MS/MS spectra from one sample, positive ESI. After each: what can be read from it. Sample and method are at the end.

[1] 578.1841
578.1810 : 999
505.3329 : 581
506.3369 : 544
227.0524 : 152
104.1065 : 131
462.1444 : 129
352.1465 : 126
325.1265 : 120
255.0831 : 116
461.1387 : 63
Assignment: Fragments with one fitting formula: 104.1065 C5H14NO+. Often a marker: 104.1065 (choline); isomers are possible. No confident formula. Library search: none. Elutes at 14.2 min.

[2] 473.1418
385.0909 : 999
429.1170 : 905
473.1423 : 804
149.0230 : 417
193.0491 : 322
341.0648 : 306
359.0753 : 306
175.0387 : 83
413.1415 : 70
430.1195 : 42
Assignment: [M+H]+ of C24H24O10; a weak lead is O=C1OCCOCCOC(=O)c2cccc(c2)C(=O)OCCOCCOC(=O)c2cccc1c2 or something close to it. Likely class: Carboxylic acids and derivatives. (p = 0.52). Elutes at 11.2 min.
Peak assignments: 149.0230 C8H5O3+; 175.0387 C10H7O3+; 193.0491 C10H9O4+; 341.0648 C18H13O7+; 359.0753 C18H15O8+; 385.0909 C20H17O8+ loss of C4H8O2; 429.1170 C22H21O9+ loss of C2H4O; 473.1423 C24H25O10+ (precursor)
Possible structures for C24H24O10 [M+H]+ (probability): 0.30 O=C1OCCOCCOC(=O)c2ccc(cc2)C(=O)OCCOCCOC(=O)c2ccc1cc2; 0.10 O=C1OCCOCCOC(=O)c2cccc(c2)C(=O)OCCOCCOC(=O)c2cccc1c2; 0.05 O=C1OCCOCCOC(=O)c2ccccc2C(=O)OCCOCCOC(=O)c2ccccc21; 0.55 something else

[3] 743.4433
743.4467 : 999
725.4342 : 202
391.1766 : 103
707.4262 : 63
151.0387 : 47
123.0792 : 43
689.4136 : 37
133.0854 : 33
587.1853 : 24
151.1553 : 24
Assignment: Neutral losses: H2O to 725.4342, 3 H2O to 689.4136. Fragments with one fitting formula: 133.0854 C6H13O3+. Often a marker: 133.0854 (polyethylene glycol unit); isomers are possible. No confident formula. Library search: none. Elutes at 12.0 min.

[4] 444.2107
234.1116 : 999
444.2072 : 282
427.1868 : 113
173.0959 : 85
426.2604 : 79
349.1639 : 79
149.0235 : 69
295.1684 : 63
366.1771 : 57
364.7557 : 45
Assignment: Tentatively CC(C)(c1ccc(OCC2CNC(=O)O2)cc1)c1ccc(OCC2CNC(=O)O2)cc1 (C23H26N2O6, [M+NH4]+). (p = 0.67). Elutes at 12.5 min.
Peak assignments: 149.0235 C8H5O3+; 173.0959 C12H13O+; 234.1116 C13H16NO3+; 295.1684 C20H23O2+; 349.1639 C19H25O6+ loss of C4H5N3; 444.2072 C23H30N3O6+ (precursor)
Possible structures for C23H26N2O6 [M+NH4]+ (probability): 0.67 CC(C)(c1ccc(OCC2CNC(=O)O2)cc1)c1ccc(OCC2CNC(=O)O2)cc1; 0.33 something else

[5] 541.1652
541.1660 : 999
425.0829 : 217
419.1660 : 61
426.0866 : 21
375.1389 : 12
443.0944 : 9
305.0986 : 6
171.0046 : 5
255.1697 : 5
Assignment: Likely formula C26H30O11 ([M+Na]+, ion C26H30NaO11+). (p = 0.76). Elutes at 13.3 min.
Peak assignments: 425.0829 C20H18NaO9+; 443.0944 C20H20NaO10+ loss of C6H10O; 541.1660 C26H30NaO11+ (precursor)

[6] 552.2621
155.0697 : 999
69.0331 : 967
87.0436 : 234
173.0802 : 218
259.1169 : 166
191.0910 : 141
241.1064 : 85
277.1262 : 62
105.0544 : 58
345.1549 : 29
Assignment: Likely CC(O)CC(=O)OC(C)CC(=O)OC(C)CC(=O)OC(C)CC(=O)OC(C)CC(=O)OC(C)CC(=O)O (C24H38O13, [M+NH4]+). Likely class: Carboxylic acids and derivatives. (p = 0.78). Elutes at 12.6 min.
Peak assignments: 69.0331 C4H5O+; 87.0436 C4H7O2+; 105.0544 C4H9O3+; 155.0697 C8H11O3+; 173.0802 C8H13O4+; 191.0910 C8H15O5+; 241.1064 C12H17O5+; 259.1169 C12H19O6+
Possible structures for C24H38O13 [M+NH4]+ (probability): 0.78 CC(O)CC(=O)OC(C)CC(=O)OC(C)CC(=O)OC(C)CC(=O)OC(C)CC(=O)OC(C)CC(=O)O; 0.22 something else

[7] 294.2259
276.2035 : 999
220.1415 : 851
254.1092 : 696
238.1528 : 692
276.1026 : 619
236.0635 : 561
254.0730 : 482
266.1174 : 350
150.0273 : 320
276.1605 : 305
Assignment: Tentative composition C14H32NO5+. Another ion of the same compound would help confirm this. Elutes at 13.3 min.

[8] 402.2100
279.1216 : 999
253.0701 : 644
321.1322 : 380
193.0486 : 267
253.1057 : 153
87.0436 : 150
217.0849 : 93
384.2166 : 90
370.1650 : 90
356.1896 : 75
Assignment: Tentative composition C19H32NO8+. Elutes at 13.1 min.

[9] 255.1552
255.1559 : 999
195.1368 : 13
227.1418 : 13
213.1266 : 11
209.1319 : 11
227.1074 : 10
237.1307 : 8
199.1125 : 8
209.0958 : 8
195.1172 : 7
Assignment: Ion formula C12H24NaO4+; adduct and structure open. Another ion of the same compound would help confirm this. Elutes at 12.9 min.

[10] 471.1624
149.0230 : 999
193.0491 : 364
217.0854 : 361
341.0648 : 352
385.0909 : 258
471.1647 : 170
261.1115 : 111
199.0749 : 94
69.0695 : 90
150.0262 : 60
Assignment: Tentative composition C25H27O9+. May be an in-source fragment. (p = 0.65). Elutes at 13.9 min.
Peak assignments: 69.0695 C5H9+; 149.0230 C8H5O3+; 193.0491 C10H9O4+; 199.0749 C13H11O2+; 217.0854 C13H13O3+; 261.1115 C15H17O4+; 341.0648 C18H13O7+; 385.0909 C20H17O8+ loss of C5H10O; 471.1647 C25H27O9+ (precursor)

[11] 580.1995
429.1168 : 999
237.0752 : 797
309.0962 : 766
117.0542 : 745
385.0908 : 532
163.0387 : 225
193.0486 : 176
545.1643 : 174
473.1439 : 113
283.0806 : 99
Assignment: Likely formula C27H30O13 ([M+NH4]+, ion C27H34NO13+). (p = 0.79). Elutes at 13.5 min.
Peak assignments: 117.0542 C5H9O3+; 163.0387 C9H7O3+; 193.0486 C10H9O4+; 237.0752 C12H13O5+; 283.0806 C13H15O7+; 309.0962 C15H17O7+; 385.0908 C20H17O8+; 429.1168 C22H21O9+; 473.1439 C24H25O10+; 545.1643 C27H29O12+ loss of H2O + NH3
Possible structures for C27H30O13 [M+NH4]+ (probability): 0.14 COC(=O)CC(CO)OC1OC(CO)C(O)C(OC(=O)Cc2ccccc2)C1OC(=O)C(=O)c1ccc(O)cc1; 0.86 something else

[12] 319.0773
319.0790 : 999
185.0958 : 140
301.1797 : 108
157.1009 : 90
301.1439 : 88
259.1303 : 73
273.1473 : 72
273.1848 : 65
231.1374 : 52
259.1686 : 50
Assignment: Tentative composition C14H16NaO7+. Another ion of the same compound would help confirm this. Elutes at 11.7 min.

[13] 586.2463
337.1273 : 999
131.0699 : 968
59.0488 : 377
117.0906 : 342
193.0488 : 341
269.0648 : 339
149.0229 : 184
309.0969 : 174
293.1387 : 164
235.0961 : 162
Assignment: Tentative composition C27H40NO13+. (p = 0.65). Elutes at 14.0 min.
Peak assignments: 59.0488 C3H7O+; 117.0906 C6H13O2+; 131.0699 C6H11O3+; 149.0229 C8H5O3+; 193.0488 C10H9O4+; 235.0961 C13H15O4+; 269.0648 C12H13O7+; 309.0969 C15H17O7+; 337.1273 C17H21O7+

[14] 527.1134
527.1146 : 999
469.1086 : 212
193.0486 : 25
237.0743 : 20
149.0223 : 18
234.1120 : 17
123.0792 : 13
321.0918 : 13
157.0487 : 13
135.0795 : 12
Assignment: Tentative composition C24H24NaO12+. (p = 0.63). Elutes at 11.5 min.
Peak assignments: 123.0792 C8H11O+; 135.0795 C9H11O+; 149.0223 C8H5O3+; 157.0487 C7H9O4+; 193.0486 C10H9O4+; 237.0743 C12H13O5+; 469.1086 C22H22NaO10+ loss of C2H2O2; 527.1146 C24H24NaO12+ (precursor)

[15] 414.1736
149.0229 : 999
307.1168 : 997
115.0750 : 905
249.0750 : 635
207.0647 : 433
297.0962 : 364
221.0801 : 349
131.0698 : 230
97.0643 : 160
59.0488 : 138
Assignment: Likely formula C19H24O9 ([M+NH4]+, ion C19H28NO9+). (p = 0.88). Elutes at 12.6 min.
Peak assignments: 59.0488 C3H7O+; 97.0643 C6H9O+; 115.0750 C6H11O2+; 131.0698 C6H11O3+; 149.0229 C8H5O3+; 207.0647 C11H11O4+; 221.0801 C12H13O4+; 249.0750 C13H13O5+; 297.0962 C14H17O7+; 307.1168 C16H19O6+

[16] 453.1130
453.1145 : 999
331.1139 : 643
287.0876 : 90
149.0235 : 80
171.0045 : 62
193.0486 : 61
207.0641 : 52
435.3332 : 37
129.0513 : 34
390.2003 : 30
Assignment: Tentative composition C22H22NaO9+. Elutes at 13.2 min.

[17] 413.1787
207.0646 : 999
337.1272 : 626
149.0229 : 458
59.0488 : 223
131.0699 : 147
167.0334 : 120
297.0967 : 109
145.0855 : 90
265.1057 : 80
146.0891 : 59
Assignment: Likely formula C20H28O9 ([M+H]+, ion C20H29O9+). Likely class: Benzene and substituted derivatives. (p = 0.85). Elutes at 12.0 min.
Peak assignments: 59.0488 C3H7O+; 131.0699 C6H11O3+; 145.0855 C7H13O3+; 149.0229 C8H5O3+; 167.0334 C8H7O4+; 207.0646 C11H11O4+; 265.1057 C14H17O5+; 297.0967 C14H17O7+; 337.1272 C17H21O7+ loss of C3H8O2

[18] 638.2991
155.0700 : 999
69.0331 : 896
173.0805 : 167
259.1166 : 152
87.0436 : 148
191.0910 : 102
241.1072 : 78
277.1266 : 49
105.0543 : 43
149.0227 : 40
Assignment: Likely CC(O)CC(=O)OC(C)CC(=O)OC(C)CC(=O)OC(C)CC(=O)OC(C)CC(=O)OC(C)CC(=O)OC(C)CC(=O)O (C28H44O15, [M+NH4]+). Likely class: Carboxylic acids and derivatives. (p = 0.78). Elutes at 14.1 min.
Peak assignments: 69.0331 C4H5O+; 87.0436 C4H7O2+; 105.0543 C4H9O3+; 149.0227 C8H5O3+; 155.0700 C8H11O3+; 173.0805 C8H13O4+; 191.0910 C8H15O5+; 241.1072 C12H17O5+; 259.1166 C12H19O6+; 277.1266 C12H21O7+
Possible structures for C28H44O15 [M+NH4]+ (probability): 0.78 CC(O)CC(=O)OC(C)CC(=O)OC(C)CC(=O)OC(C)CC(=O)OC(C)CC(=O)OC(C)CC(=O)OC(C)CC(=O)O; 0.22 something else

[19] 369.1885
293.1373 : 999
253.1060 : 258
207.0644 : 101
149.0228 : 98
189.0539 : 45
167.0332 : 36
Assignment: Likely formula C19H28O7 ([M+H]+, ion C19H29O7+). (p = 0.83). Elutes at 12.4 min.
Peak assignments: 149.0228 C8H5O3+; 189.0539 C11H9O3+; 207.0644 C11H11O4+; 253.1060 C13H17O5+; 293.1373 C16H21O5+ loss of C3H8O2

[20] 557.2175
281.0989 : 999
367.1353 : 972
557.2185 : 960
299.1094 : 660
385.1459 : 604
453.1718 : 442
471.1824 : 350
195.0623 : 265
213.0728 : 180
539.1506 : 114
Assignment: Likely CC(O)CC(=O)OC(C)CC(=O)OC(C)CC(=O)OC(C)CC(=O)OC(C)CC(=O)OC(C)CC(=O)O (C24H38O13, [M+Na]+). Likely class: Carboxylic acids and derivatives. (p = 0.79). Elutes at 12.7 min.
Peak assignments: 195.0623 C8H12NaO4+; 213.0728 C8H14NaO5+; 281.0989 C12H18NaO6+; 299.1094 C12H20NaO7+; 367.1353 C16H24NaO8+; 385.1459 C16H26NaO9+; 453.1718 C20H30NaO10+; 471.1824 C20H32NaO11+ loss of C4H6O2; 557.2185 C24H38NaO13+ (precursor)
Possible structures for C24H38O13 [M+Na]+ (probability): 0.79 CC(O)CC(=O)OC(C)CC(=O)OC(C)CC(=O)OC(C)CC(=O)OC(C)CC(=O)OC(C)CC(=O)O; 0.21 something else

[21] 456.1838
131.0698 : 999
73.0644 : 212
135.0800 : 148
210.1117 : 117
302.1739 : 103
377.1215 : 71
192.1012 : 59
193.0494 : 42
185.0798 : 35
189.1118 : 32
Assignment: Likely formula C21H26O10 ([M+NH4]+, ion C21H30NO10+). (p = 0.86). Elutes at 12.4 min.
Peak assignments: 73.0644 C4H9O+; 131.0698 C6H11O3+; 135.0800 C9H11O+; 192.1012 C11H14NO2+; 193.0494 C10H9O4+; 210.1117 C11H16NO3+; 302.1739 C18H24NO3+; 377.1215 C19H21O8+ loss of C2H9NO2

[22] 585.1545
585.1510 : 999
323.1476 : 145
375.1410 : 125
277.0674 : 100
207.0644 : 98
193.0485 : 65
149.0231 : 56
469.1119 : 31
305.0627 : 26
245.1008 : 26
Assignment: No confident formula. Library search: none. Elutes at 13.5 min.

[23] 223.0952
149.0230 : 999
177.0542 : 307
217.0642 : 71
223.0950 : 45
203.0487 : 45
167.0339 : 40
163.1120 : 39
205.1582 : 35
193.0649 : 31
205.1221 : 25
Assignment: Tentatively Diethyl phthalate, CCOC(=O)c1ccccc1C(=O)OCC (C12H14O4, [M+H]+). (p = 0.63). Elutes at 13.4 min.
Peak assignments: 149.0230 C8H5O3+ loss of C4H10O; 177.0542 C10H9O3+ loss of C2H6O; 223.0950 C12H15O4+ (precursor)
Possible structures for C12H14O4 [M+H]+ (probability): 0.63 Diethyl phthalate, CCOC(=O)c1ccccc1C(=O)OCC; 0.37 something else

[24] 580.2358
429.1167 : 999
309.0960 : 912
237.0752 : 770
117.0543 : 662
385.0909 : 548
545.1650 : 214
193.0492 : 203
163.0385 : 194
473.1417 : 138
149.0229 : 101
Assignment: Likely formula C28H34O12 ([M+NH4]+, ion C28H38NO12+). A better scan would help confirm this. (p = 0.88). Elutes at 13.5 min.
Peak assignments: 117.0543 C5H9O3+; 149.0229 C8H5O3+; 163.0385 C9H7O3+; 193.0492 C10H9O4+; 237.0752 C12H13O5+; 309.0960 C15H17O7+

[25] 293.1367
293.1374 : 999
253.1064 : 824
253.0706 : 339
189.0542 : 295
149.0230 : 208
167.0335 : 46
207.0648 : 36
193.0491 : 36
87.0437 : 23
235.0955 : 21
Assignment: Tentative composition C16H21O5+. (p = 0.78). Elutes at 12.4 min.
Peak assignments: 149.0230 C8H5O3+; 167.0335 C8H7O4+; 189.0542 C11H9O3+; 193.0491 C10H9O4+; 207.0648 C11H11O4+ loss of C5H10O; 253.1064 C13H17O5+ loss of C3H4; 293.1374 C16H21O5+ (precursor)

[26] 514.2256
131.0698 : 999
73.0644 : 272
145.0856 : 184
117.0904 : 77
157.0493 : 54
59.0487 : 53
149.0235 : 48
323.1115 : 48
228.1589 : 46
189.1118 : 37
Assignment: Tentative composition C24H36NO11+. (p = 0.53). Elutes at 13.8 min.
Peak assignments: 59.0487 C3H7O+; 73.0644 C4H9O+; 117.0904 C6H13O2+; 131.0698 C6H11O3+; 145.0856 C7H13O3+; 149.0235 C8H5O3+; 157.0493 C7H9O4+; 228.1589 C12H22NO3+; 323.1115 C16H19O7+

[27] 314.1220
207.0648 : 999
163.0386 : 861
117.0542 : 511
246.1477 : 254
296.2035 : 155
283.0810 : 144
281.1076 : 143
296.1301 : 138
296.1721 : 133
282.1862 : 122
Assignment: Tentative composition C14H20NO7+. (p = 0.80). Elutes at 11.7 min.
Peak assignments: 117.0542 C5H9O3+; 163.0386 C9H7O3+; 207.0648 C11H11O4+; 283.0810 C13H15O7+ loss of CH5N

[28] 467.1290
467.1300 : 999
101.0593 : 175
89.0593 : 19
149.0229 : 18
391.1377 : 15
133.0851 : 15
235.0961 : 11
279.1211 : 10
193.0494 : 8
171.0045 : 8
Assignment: Likely formula C23H24O9 ([M+Na]+, ion C23H24NaO9+). Another ion of the same compound would help confirm this. (p = 0.81). Elutes at 14.2 min.
Peak assignments: 89.0593 C4H9O2+; 101.0593 C5H9O2+; 133.0851 C6H13O3+; 149.0229 C8H5O3+; 193.0494 C10H9O4+; 235.0961 C13H15O4+; 279.1211 C15H19O5+; 391.1377 C20H23O8+ loss of C3HNaO; 467.1300 C23H24NaO9+ (precursor)

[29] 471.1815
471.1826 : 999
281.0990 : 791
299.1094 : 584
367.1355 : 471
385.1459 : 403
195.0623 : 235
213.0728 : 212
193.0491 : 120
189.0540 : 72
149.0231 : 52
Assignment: Likely CC(O)CC(=O)OC(C)CC(=O)OC(C)CC(=O)OC(C)CC(=O)OC(C)CC(=O)O (C20H32O11, [M+Na]+). Likely class: Carboxylic acids and derivatives. (p = 0.77). Elutes at 11.0 min.
Peak assignments: 149.0231 C8H5O3+; 189.0540 C11H9O3+; 193.0491 C10H9O4+; 195.0623 C8H12NaO4+; 213.0728 C8H14NaO5+; 281.0990 C12H18NaO6+; 299.1094 C12H20NaO7+; 367.1355 C16H24NaO8+; 385.1459 C16H26NaO9+ loss of C4H6O2; 471.1826 C20H32NaO11+ (precursor)
Possible structures for C20H32O11 [M+Na]+ (probability): 0.77 CC(O)CC(=O)OC(C)CC(=O)OC(C)CC(=O)OC(C)CC(=O)OC(C)CC(=O)O; 0.23 something else

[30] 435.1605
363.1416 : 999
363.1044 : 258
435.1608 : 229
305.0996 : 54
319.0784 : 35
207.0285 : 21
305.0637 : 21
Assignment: Likely formula C20H28O9 ([M+Na]+, ion C20H28NaO9+). Likely class: Benzene and substituted derivatives. (p = 0.76). Elutes at 12.0 min.
Peak assignments: 305.0996 C14H18NaO6+; 363.1044 C16H20NaO8+ loss of C4H8O; 435.1608 C20H28NaO9+ (precursor)

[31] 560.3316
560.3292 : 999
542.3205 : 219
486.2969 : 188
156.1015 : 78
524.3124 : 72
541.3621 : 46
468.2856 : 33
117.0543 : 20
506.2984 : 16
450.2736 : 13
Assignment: Neutral losses: 2 H2O to 524.3124. Fragments with one fitting formula: 156.1015 C8H14NO2+, 117.0543 C5H9O3+. No confident formula. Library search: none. Elutes at 11.2 min.

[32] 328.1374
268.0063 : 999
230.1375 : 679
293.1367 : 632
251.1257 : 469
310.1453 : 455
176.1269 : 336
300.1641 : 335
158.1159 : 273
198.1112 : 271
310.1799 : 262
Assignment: Tentative composition C15H22NO7+. Another ion of the same compound would help confirm this. Elutes at 11.4 min.

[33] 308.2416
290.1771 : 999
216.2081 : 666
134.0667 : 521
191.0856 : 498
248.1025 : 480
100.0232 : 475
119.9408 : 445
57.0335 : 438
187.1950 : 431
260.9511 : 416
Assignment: Tentative composition C15H34NO5+. Another ion of the same compound would help confirm this. Elutes at 11.2 min.

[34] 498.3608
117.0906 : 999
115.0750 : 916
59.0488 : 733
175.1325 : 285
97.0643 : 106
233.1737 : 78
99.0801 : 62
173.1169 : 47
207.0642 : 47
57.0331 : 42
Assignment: Likely formula C24H48O9 ([M+NH4]+, ion C24H52NO9+). Likely class: Organooxygen compounds. (p = 0.87). Elutes at 12.9 min.
Peak assignments: 57.0331 C3H5O+; 59.0488 C3H7O+; 97.0643 C6H9O+; 99.0801 C6H11O+; 115.0750 C6H11O2+; 117.0906 C6H13O2+; 173.1169 C9H17O3+; 175.1325 C9H19O3+; 207.0642 C11H11O4+; 233.1737 C12H25O4+

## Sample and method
Source given for the study: environmental samples
MS platform: LTQ Orbitrap Elite
Study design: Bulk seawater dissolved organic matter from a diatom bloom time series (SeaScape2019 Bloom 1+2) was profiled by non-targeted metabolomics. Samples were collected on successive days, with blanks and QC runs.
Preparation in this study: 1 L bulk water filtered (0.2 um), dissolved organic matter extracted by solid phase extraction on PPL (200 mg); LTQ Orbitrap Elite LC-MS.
Run details: extract: solid phase extraction, PPL 200 mg; material: bulk seawater dissolved organic matter
Dataset: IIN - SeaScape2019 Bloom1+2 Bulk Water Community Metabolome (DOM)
